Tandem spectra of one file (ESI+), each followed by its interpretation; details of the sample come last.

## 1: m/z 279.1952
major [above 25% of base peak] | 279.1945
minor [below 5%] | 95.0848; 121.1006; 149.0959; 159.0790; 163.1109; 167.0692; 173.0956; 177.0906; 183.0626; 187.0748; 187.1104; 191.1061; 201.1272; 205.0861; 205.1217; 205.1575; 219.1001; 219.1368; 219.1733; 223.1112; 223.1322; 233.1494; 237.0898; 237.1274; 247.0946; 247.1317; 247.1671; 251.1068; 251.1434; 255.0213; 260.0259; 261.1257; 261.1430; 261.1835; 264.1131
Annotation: Ion formula probably C17H27O3+. Retention time: 8.6 min.

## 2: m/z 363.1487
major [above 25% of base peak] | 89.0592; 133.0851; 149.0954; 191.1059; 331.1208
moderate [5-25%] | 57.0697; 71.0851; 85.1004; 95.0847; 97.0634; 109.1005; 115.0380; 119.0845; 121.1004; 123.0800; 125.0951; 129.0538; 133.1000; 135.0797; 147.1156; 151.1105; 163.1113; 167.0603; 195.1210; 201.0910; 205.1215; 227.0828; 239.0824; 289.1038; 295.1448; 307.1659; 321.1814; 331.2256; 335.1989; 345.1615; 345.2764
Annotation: Precursor loses CH4O to 331.1208. Fragments with one fitting formula: 163.1113 C11H15O+, 149.0954 C10H13O+, 135.0797 C9H11O+, 133.0851 C6H13O3+, 129.0538 C6H9O3+, 123.0800 C8H11O+, 121.1004 C9H13+, 109.1005 C8H13+, 95.0847 C7H11+, 89.0592 C4H9O2+, 85.1004 C6H13+, 71.0851 C5H11+, 57.0697 C4H9+. Possible markers: 133.0851 (polyethylene glycol unit), 89.0592 (polyethylene glycol unit). Retention time: 10.2 min.

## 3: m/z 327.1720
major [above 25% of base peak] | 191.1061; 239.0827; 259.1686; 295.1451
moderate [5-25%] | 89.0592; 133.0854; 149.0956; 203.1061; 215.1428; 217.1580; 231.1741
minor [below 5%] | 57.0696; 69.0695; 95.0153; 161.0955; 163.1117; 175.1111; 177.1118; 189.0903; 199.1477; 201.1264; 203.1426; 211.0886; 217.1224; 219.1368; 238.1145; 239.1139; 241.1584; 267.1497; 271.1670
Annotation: Precursor loses CH4O to 295.1451. Candidate ion formulas, none certain: C17H28O4P+, score 0.73. The first would be C17H27O4P as [M+H]+. Under C17H28O4P+: fragment formulas: 295.1451 C16H24O3P+, 239.0827 C12H16O3P+, 231.1741 C16H23O+, 217.1580 C15H21O+, 215.1428 C15H19O+, 149.0956 C10H13O+. Retention time: 10.1 min.

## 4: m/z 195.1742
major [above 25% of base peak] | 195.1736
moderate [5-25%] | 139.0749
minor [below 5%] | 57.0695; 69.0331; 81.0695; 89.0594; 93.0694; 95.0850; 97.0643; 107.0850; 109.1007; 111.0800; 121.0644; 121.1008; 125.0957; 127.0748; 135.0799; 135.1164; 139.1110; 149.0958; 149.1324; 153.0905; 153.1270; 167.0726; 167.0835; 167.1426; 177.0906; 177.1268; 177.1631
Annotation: Likely formula C13H22O ([M+H]+, ion C13H23O+). Confidence 0.84. Retention time: 9.5 min.
Peak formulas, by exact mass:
- 57.0695: C4H9+ (C9H14O lost)
- 69.0331: C4H5O+ (C9H18 lost)
- 81.0695: C6H9+ (C7H14O lost)
- 93.0694: C7H9+ (C6H14O lost)
- 95.0850: C7H11+ (C6H12O lost)
- 97.0643: C6H9O+ (C7H14 lost)
- 107.0850: C8H11+ (C5H12O lost)
- 109.1007: C8H13+ (C5H10O lost)
- 111.0800: C7H11O+ (C6H12 lost)
- 121.1008: C9H13+ (C4H10O lost)
- 125.0957: C8H13O+ (C5H10 lost)
- 135.1164: C10H15+ (C3H8O lost)
- 139.1110: C9H15O+ (C4H8 lost)
- 149.1324: C11H17+ (C2H6O lost)
- 153.1270: C10H17O+ (C3H6 lost)
- 167.1426: C11H19O+ (C2H4 lost)
- 177.1631: C13H21+ (H2O lost)
- 195.1736: precursor

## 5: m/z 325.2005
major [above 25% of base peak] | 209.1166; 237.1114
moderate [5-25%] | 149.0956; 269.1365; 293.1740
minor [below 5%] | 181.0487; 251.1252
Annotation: Ion formula probably C18H29O5+. Another ion of the same compound would help confirm this. Confidence 0.86. Retention time: 10.2 min.
Peak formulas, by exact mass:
- 149.0956: C10H13O+ (C8H16O4 lost)
- 209.1166: C12H17O3+ (C6H12O2 lost)
- 237.1114: C13H17O4+ (C5H12O lost)
- 269.1365: C14H21O5+ (C4H8 lost)
- 293.1740: C17H25O4+ (CH4O lost)

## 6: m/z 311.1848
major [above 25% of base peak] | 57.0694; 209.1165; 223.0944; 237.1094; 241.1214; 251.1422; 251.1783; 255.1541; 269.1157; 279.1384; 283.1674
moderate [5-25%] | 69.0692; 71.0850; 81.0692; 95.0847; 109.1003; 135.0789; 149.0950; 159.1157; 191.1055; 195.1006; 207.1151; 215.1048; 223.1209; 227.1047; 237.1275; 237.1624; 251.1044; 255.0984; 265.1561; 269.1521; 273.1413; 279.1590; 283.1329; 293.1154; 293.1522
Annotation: Ion formula probably C17H27O5+. Another ion of the same compound would help confirm this. Retention time: 9.7 min.

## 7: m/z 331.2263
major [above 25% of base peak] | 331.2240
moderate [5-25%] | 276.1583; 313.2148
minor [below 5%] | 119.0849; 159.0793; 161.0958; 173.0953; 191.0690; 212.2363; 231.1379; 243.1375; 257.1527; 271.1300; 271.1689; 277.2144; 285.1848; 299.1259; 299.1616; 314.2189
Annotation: Ion formula probably C21H31O3+. This spectrum alone may not be enough to confirm it. Confidence 0.63. Retention time: 9.1 min.
Peak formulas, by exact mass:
- 119.0849: C9H11+
- 159.0793: C11H11O+ (C10H20O2 lost)
- 161.0958: C11H13O+ (C10H18O2 lost)
- 173.0953: C12H13O+ (C9H18O2 lost)
- 191.0690: C11H11O3+ (C10H20 lost)
- 231.1379: C15H19O2+ (C6H12O lost)
- 243.1375: C16H19O2+ (C5H12O lost)
- 257.1527: C17H21O2+ (C4H10O lost)
- 271.1689: C18H23O2+ (C3H8O lost)
- 277.2144: C18H29O2+ (C3H2O lost)
- 285.1848: C19H25O2+ (C2H6O lost)
- 313.2148: C21H29O2+ (H2O lost)
- 331.2240: precursor

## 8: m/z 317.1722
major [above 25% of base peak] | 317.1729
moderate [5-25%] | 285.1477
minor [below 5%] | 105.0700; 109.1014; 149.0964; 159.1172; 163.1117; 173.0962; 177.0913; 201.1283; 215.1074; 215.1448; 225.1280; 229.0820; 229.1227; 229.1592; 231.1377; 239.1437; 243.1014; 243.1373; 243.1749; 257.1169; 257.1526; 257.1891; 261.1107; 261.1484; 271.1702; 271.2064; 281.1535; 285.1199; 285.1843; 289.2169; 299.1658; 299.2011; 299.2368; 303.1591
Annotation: The ion is C17H26NaO4+. Another ion of the same compound would help confirm this. Retention time: 9.8 min.

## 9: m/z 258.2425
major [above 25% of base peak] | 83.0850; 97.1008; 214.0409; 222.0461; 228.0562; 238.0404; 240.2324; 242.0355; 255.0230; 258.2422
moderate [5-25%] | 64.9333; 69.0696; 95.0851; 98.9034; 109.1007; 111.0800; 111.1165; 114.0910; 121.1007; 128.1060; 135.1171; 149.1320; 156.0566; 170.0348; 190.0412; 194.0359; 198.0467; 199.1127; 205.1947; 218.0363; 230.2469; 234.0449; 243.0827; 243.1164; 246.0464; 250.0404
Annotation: Ion formula probably C15H32NO2+. Retention time: 9.6 min.

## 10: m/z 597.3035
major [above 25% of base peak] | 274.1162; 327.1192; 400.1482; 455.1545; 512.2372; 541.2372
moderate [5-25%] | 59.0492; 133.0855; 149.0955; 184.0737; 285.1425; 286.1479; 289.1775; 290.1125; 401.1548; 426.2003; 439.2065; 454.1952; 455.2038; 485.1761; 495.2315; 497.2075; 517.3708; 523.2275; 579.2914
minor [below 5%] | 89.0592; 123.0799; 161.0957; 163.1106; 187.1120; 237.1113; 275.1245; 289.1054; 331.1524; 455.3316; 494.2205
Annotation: Fragments with one fitting formula: 149.0955 C10H13O+, 133.0855 C6H13O3+, 59.0492 C3H7O+. Retention time: 10.0 min.

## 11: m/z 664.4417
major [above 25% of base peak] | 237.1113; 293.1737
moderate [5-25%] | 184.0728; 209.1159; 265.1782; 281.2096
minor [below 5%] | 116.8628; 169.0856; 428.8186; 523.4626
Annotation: Candidate ion formulas, none certain: C37H62NO9+, score 0.77. Under C37H62NO9+: fragments: 293.1737 C17H25O4+, 281.2096 C17H29O3+, 265.1782 C16H25O3+, 237.1113 C13H17O4+, 209.1159 C12H17O3+. Retention time: 10.4 min.

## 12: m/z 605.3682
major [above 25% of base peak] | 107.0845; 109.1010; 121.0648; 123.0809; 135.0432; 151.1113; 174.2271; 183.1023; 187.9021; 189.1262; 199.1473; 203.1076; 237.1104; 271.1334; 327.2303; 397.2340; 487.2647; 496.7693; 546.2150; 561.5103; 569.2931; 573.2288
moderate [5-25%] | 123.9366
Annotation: Ion formula probably C34H53O9+. Retention time: 9.8 min.

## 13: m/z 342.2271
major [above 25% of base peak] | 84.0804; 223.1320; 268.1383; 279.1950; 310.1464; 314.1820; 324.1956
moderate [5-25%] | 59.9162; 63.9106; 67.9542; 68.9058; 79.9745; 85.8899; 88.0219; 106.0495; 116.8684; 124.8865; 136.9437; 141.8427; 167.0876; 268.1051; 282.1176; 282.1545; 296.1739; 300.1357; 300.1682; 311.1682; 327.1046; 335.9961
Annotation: The ion is C18H32NO5+. A better scan would help confirm this. Retention time: 8.8 min.

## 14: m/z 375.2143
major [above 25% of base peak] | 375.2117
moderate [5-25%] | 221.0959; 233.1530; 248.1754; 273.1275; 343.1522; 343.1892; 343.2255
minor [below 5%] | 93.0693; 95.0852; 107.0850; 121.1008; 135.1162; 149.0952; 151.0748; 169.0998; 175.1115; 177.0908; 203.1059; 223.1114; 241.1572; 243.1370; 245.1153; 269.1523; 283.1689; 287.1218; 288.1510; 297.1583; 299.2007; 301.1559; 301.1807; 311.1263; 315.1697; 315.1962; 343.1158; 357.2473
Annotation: Ion formula probably C20H32NaO5+. A better scan would help confirm this. Retention time: 9.8 min.

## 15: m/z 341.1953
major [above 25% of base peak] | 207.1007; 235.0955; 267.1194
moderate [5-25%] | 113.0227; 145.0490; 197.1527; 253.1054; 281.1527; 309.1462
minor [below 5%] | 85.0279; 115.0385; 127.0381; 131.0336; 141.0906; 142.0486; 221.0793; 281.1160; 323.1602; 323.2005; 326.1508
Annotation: Likely formula C18H28O6 ([M+H]+, ion C18H29O6+). Confidence 0.88. Retention time: 8.9 min.
Peak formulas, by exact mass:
- 85.0279: C4H5O2+
- 113.0227: C5H5O3+
- 141.0906: C8H13O2+
- 145.0490: C6H9O4+ (C12H20O2 lost)
- 197.1527: C12H21O2+ (C6H8O4 lost)
- 207.1007: C12H15O3+ (C6H14O3 lost)
- 253.1054: C13H17O5+ (C5H12O lost)

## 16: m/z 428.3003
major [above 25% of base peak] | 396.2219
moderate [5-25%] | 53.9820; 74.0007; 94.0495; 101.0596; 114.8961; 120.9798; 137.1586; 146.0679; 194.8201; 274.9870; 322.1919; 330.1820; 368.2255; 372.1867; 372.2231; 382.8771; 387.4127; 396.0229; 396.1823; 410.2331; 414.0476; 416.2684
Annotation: Ion formula probably C23H42NO6+. Another ion of the same compound would help confirm this. Retention time: 9.9 min.

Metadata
Source given for the study: environmental samples
Acquired on: LTQ Orbitrap Elite
Setting: pier ocean water
Latitude and longitude as deposited: 32.87 N, 117.26 W
Method: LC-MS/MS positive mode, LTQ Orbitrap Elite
Material: seawater or river water
Extract: PPL solid-phase extraction
Study: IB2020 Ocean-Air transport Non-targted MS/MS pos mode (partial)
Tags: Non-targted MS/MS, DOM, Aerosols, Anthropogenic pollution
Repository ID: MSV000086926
